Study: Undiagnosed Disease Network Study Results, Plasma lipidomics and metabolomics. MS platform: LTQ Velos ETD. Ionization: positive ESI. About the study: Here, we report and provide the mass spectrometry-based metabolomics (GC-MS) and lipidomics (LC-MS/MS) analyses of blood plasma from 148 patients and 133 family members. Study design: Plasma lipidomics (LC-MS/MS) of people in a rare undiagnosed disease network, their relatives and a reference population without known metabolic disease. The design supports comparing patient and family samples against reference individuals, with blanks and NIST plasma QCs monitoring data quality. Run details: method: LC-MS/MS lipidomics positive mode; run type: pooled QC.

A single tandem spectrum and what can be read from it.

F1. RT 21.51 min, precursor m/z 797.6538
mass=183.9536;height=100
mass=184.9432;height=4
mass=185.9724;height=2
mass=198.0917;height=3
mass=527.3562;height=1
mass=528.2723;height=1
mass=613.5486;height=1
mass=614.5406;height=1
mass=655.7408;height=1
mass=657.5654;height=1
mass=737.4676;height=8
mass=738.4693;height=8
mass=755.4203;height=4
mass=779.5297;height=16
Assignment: Tentative composition C46H90N2O6P+. A better scan would help confirm this. Some main peaks are unassigned, so the spectrum may be mixed.
